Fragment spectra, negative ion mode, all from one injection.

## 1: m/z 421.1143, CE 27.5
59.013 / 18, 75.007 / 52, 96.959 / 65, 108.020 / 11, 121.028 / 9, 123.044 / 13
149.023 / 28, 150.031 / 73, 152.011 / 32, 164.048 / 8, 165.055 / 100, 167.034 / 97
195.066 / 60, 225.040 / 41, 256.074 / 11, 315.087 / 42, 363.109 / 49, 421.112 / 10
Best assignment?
Composition C20H21O10-; not identified further.

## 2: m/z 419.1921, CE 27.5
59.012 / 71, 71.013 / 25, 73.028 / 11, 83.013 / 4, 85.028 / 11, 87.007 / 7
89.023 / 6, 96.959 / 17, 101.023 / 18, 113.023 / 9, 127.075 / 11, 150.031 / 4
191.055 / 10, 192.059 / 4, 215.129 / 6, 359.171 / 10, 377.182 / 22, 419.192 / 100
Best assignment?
Mass differences fit C2H2O to 377.182, C2H4O2 to 359.171. Formula candidates: C21H28FN4O2S- (90% of fragment height). The first would be C21H29FN4O2S as [M-H]-. Assuming C21H28FN4O2S-: fragments: 377.182 C19H26FN4OS-, 359.171 C19H24FN4S-, 215.129 C12H20FS-, 191.055 C8H12FO2S-, 150.031 C6H4N3O2-.

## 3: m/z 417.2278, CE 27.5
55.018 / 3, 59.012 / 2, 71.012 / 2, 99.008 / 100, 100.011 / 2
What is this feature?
Ion C24H33O6-, likely [M-H]- of C24H34O6; structure open.

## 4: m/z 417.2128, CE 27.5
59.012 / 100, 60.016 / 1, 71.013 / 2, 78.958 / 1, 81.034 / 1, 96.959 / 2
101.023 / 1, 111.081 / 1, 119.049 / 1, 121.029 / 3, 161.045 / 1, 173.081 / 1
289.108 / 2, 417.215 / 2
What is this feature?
Best ion formula, uncertain: C20H33O9-.

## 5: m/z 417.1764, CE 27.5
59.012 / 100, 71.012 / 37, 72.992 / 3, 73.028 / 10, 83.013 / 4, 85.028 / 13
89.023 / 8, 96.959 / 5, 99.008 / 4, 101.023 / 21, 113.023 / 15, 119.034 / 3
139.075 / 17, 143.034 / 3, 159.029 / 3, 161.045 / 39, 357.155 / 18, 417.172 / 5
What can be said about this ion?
Best ion formula, uncertain: C19H29O10-. The call may need more than this one scan.

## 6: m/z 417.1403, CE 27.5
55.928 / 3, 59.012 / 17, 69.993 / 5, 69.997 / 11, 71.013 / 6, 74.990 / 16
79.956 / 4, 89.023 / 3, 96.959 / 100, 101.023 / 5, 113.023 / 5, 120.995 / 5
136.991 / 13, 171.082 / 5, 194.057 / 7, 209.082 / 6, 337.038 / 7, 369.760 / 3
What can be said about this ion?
Best ion formula, uncertain: C18H25O11-. Some main peaks are unassigned, so the spectrum may be mixed.

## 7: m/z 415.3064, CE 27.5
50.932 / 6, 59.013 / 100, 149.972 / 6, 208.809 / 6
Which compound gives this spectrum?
Ion C23H43O6-, likely [M-H]- of C23H44O6; structure open.

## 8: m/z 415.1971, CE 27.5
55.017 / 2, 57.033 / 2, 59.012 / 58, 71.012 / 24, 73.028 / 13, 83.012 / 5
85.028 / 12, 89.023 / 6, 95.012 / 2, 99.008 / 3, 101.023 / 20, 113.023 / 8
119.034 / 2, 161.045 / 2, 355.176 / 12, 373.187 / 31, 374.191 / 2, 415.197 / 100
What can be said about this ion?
Mass differences fit C2H2O to 373.187, C2H4O2 to 355.176.

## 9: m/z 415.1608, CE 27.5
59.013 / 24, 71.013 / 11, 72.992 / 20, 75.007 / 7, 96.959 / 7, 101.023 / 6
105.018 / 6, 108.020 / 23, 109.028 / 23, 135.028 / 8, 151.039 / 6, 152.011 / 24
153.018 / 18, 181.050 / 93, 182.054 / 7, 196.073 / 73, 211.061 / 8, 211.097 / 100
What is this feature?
Ion C19H27O10-, likely [M-H]- of C19H28O10; structure open.

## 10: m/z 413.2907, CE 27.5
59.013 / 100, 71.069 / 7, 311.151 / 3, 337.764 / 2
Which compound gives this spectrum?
Ion C23H41O6-, likely [M-H]- of C23H42O6; structure open.

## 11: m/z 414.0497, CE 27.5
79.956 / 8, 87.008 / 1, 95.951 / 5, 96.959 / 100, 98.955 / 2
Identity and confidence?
Likely inorganic or metal-containing ion. Estimated probability 0.65.

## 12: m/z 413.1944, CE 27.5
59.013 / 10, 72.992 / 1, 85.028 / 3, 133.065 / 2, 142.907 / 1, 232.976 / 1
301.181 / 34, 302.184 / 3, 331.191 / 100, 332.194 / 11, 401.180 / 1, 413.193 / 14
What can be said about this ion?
Unassigned.

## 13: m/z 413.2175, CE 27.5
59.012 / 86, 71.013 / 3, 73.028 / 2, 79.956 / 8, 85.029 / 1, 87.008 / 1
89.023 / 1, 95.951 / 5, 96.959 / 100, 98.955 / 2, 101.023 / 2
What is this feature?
Best ion formula, uncertain: C21H33O8-. The call may need more than this one scan. Some main peaks are unassigned, so the spectrum may be mixed.

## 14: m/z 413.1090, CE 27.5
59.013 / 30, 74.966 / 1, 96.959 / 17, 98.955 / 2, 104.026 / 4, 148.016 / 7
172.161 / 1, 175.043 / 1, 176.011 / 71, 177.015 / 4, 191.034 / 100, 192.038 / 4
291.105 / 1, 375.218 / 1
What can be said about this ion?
Formula candidates: C20H18FN4O3S- (80% of fragment height). The first would be C20H19FN4O3S as [M-H]-.

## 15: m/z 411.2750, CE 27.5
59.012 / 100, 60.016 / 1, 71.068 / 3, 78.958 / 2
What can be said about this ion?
Ion C23H39O6-, likely [M-H]- of C23H40O6; structure open.

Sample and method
Study organism: Taraxacum mongolicum
Acquired on: Q Exactive
Project: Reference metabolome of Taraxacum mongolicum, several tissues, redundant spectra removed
